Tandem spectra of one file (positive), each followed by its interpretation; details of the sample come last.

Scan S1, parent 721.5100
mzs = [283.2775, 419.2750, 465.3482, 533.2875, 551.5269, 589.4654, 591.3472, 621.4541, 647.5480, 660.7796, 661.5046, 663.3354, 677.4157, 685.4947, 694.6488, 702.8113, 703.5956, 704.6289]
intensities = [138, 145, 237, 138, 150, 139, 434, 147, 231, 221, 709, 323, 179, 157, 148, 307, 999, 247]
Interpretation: Neutral losses: C5H8O4 to 589.4654. Formula: undetermined. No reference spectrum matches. tR 23.2 min.

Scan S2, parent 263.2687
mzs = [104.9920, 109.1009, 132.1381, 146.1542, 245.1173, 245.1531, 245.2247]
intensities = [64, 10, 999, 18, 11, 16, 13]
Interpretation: Tentative composition C14H35N2O2+. Confidence 0.74. tR 23.3 min.
Peaks: 132.1381 C7H18NO+

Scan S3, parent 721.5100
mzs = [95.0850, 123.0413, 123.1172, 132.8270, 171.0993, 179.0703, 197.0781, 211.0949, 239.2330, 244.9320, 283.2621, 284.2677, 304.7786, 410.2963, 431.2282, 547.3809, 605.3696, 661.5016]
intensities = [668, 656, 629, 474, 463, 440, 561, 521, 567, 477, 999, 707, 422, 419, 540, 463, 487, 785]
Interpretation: A weak lead: PS O-31:2, C37H70NO9P, [M+NH4]+. tR 23.3 min.

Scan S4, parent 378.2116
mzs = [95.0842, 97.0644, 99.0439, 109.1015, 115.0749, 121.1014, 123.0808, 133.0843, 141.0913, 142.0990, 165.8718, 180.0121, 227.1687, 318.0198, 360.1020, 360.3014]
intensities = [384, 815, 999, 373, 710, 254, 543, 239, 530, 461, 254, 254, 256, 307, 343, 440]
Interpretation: Tentative composition C17H32NO8+. This scan alone may not settle the call. Confidence 0.76. tR 23.3 min.
Peaks: 141.0913 C8H13O2+; 123.0808 C8H11O+; 121.1014 C9H13+; 115.0749 C6H11O2+; 109.1015 C8H13+; 99.0439 C5H7O2+; 97.0644 C6H9O+; 95.0842 C7H11+
Structure candidates for C17H28O8 [M+NH4]+, most likely first: CC(=O)OCC1OC(OCCCCC(=O)O)C(C)C(C)C1OC(C)=O: 0.09; CC(=O)OCC1OC(OCCCCC(=O)O)C(OC(C)=O)C(C)C1C: 0.03; none of these: 0.88

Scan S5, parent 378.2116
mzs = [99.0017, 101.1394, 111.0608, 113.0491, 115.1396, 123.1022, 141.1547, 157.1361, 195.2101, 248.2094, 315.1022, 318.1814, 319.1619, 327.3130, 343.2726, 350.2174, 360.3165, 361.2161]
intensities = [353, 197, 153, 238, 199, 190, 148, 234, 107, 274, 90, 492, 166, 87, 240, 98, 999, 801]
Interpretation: Tentative composition C17H32NO8+. This scan alone may not settle the call. tR 23.3 min.

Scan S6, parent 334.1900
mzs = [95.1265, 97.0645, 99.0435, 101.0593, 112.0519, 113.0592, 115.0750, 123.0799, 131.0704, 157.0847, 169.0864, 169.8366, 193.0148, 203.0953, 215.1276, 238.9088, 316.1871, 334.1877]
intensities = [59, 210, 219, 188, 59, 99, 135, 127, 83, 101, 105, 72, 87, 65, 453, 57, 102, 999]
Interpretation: Formula: undetermined. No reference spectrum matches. tR 23.4 min.

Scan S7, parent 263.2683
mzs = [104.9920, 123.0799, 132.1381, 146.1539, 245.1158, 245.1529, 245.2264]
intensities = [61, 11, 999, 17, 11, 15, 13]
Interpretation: Tentative composition C14H35N2O2+. Confidence 0.74. tR 23.4 min.
Peaks: 132.1381 C7H18NO+

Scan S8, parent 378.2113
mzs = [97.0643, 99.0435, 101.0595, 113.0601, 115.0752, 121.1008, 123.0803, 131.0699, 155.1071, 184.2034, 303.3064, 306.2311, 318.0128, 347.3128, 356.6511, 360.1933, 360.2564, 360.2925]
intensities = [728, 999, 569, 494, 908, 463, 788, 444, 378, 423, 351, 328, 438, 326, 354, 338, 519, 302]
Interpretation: Tentative composition C17H32NO8+. This scan alone may not settle the call. Confidence 0.76. tR 23.5 min.
Peaks: 155.1071 C9H15O2+; 131.0699 C6H11O3+; 123.0803 C8H11O+; 121.1008 C9H13+; 115.0752 C6H11O2+; 113.0601 C6H9O2+; 101.0595 C5H9O2+; 99.0435 C5H7O2+; 97.0643 C6H9O+
Structure candidates for C17H28O8 [M+NH4]+, most likely first: CC(=O)OCC1OC(OCCCCC(=O)O)C(C)C(C)C1OC(C)=O: 0.09; CC(=O)OCC1OC(OCCCCC(=O)O)C(OC(C)=O)C(C)C1C: 0.03; none of these: 0.88

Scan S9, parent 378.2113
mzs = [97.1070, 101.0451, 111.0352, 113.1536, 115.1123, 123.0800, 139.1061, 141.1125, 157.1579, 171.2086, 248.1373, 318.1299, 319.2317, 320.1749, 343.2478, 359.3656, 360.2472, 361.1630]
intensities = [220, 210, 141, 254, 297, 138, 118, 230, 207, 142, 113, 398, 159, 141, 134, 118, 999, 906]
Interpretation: Tentative composition C17H32NO8+. This scan alone may not settle the call. tR 23.5 min.

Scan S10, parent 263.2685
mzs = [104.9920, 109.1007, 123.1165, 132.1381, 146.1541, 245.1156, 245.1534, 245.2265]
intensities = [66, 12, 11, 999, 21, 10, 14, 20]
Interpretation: Tentative composition C14H35N2O2+. Confidence 0.74. tR 23.6 min.
Peaks: 132.1381 C7H18NO+

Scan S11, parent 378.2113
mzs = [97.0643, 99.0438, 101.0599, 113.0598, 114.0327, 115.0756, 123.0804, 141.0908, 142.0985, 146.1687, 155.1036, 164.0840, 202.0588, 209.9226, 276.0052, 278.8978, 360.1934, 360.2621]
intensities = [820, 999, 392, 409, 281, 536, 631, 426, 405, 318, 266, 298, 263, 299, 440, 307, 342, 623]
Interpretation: Tentative composition C17H32NO8+. This scan alone may not settle the call. Confidence 0.75. tR 23.6 min.
Peaks: 164.0840 C10H12O2+•; 141.0908 C8H13O2+; 123.0804 C8H11O+; 115.0756 C6H11O2+; 113.0598 C6H9O2+; 101.0599 C5H9O2+; 99.0438 C5H7O2+; 97.0643 C6H9O+

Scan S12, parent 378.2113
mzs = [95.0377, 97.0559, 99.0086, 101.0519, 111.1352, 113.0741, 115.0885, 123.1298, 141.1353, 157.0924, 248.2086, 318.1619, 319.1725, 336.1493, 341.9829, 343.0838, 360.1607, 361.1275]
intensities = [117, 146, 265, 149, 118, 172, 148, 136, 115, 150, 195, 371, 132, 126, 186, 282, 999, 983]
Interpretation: Tentative composition C17H32NO8+. This scan alone may not settle the call. tR 23.7 min.

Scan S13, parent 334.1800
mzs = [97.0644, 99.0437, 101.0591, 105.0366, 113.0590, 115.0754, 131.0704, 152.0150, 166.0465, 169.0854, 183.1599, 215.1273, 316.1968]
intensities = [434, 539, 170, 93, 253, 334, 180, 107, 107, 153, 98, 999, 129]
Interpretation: Tentative formulas, best first: C14H28N3O4S+ (84% of fragment height). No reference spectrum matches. tR 23.7 min.

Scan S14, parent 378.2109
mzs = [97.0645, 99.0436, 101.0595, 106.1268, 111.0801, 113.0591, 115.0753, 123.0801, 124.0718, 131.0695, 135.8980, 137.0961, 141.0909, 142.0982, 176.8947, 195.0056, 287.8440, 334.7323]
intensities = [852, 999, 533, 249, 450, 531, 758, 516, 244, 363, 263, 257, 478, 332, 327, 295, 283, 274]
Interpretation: Tentative composition C17H32NO8+. This scan alone may not settle the call. Confidence 0.78. tR 23.8 min.
Peaks: 141.0909 C8H13O2+; 137.0961 C9H13O+; 131.0695 C6H11O3+; 123.0801 C8H11O+; 115.0753 C6H11O2+; 113.0591 C6H9O2+; 111.0801 C7H11O+; 101.0595 C5H9O2+; 99.0436 C5H7O2+; 97.0645 C6H9O+

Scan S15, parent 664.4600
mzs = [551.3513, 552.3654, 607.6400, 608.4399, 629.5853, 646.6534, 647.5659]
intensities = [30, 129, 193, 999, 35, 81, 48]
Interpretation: Tentative formulas, best first: C34H66NO11+ (51% of fragment height). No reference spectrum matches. tR 23.8 min.

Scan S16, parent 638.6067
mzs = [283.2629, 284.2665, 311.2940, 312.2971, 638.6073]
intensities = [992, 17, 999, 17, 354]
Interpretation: Tentative composition C40H80NO4+. Confidence 0.85. tR 23.9 min.
Peaks: 638.6073 C40H80NO4+ precursor; 311.2940 C20H39O2+; 283.2629 C18H35O2+

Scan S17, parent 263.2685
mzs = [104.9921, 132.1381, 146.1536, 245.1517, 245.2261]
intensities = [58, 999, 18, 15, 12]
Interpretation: Tentative composition C14H35N2O2+. Confidence 0.74. tR 23.9 min.
Peaks: 132.1381 C7H18NO+

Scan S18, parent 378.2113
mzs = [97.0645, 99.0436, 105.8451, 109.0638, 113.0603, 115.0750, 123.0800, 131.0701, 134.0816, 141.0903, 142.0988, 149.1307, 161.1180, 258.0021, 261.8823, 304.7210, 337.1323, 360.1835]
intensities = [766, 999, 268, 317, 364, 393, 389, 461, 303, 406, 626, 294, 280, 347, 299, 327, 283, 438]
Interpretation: Tentative composition C17H32NO8+. This scan alone may not settle the call. Confidence 0.70. tR 24.0 min.
Peaks: 161.1180 C8H17O3+; 141.0903 C8H13O2+; 134.0816 C5H12NO3+; 131.0701 C6H11O3+; 123.0800 C8H11O+; 115.0750 C6H11O2+; 113.0603 C6H9O2+; 109.0638 C7H9O+; 99.0436 C5H7O2+; 97.0645 C6H9O+

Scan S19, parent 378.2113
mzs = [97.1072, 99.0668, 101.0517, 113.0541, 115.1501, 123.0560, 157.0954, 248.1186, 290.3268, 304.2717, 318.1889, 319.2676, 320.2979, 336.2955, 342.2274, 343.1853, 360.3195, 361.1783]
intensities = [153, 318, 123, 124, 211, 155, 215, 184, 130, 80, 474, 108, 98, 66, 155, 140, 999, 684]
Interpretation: Tentative composition C17H32NO8+. This scan alone may not settle the call. tR 24.0 min.

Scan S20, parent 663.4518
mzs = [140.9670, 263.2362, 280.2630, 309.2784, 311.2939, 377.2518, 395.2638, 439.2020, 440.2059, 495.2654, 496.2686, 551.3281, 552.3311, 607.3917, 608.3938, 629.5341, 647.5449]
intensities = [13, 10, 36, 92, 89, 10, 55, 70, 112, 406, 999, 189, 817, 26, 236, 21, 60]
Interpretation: [M+H]+ of C42H63O4P, probably Tris(2,4-di-tert-butylphenyl)phosphate, CC(C)(C)c1ccc(OP(=O)(Oc2ccc(C(C)(C)C)cc2C(C)(C)C)Oc2ccc(C(C)(C)C)cc2C(C)(C)C)c(C(C)(C)C)c1. tR 24.0 min.

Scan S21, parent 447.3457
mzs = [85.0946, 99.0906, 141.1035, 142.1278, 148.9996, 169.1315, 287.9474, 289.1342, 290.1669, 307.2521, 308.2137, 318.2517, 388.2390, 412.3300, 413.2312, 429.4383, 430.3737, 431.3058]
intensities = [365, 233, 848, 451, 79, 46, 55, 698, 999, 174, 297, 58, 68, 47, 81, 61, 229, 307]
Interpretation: Tentative composition C28H47O4+. This scan alone may not settle the call. Some main peaks are unassigned, so the spectrum may be mixed. tR 24.1 min.

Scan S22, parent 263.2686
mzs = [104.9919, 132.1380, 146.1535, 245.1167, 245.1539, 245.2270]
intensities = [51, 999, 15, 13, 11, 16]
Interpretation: Tentative composition C14H35N2O2+. Confidence 0.74. tR 24.1 min.
Peaks: 132.1380 C7H18NO+

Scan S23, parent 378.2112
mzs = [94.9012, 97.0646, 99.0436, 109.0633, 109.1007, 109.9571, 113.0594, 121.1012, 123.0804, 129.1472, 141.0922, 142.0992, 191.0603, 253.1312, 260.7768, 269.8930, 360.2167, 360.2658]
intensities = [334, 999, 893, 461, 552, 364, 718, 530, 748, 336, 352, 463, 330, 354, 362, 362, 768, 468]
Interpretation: Tentative composition C17H32NO8+. The call may need more than this one scan. Confidence 0.50. tR 24.1 min.
Peaks: 123.0804 C8H11O+; 121.1012 C9H13+; 113.0594 C6H9O2+; 109.1007 C8H13+; 99.0436 C5H7O2+; 97.0646 C6H9O+

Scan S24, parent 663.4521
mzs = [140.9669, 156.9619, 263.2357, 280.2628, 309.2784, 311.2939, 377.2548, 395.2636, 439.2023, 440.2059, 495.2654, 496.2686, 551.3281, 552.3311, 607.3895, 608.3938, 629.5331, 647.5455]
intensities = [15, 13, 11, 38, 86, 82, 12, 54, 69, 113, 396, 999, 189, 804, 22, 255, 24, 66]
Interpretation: [M+H]+ of C42H63O4P, probably Tris(2,4-di-tert-butylphenyl)phosphate, CC(C)(C)c1ccc(OP(=O)(Oc2ccc(C(C)(C)C)cc2C(C)(C)C)Oc2ccc(C(C)(C)C)cc2C(C)(C)C)c(C(C)(C)C)c1. tR 24.1 min.

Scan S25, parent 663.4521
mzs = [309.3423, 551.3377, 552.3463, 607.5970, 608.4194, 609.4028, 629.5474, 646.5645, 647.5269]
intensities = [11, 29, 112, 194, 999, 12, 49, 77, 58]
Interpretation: Tentative composition C42H64O4P+. This scan alone may not settle the call. tR 24.2 min.

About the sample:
Instrument: LTQ Velos ETD
Sample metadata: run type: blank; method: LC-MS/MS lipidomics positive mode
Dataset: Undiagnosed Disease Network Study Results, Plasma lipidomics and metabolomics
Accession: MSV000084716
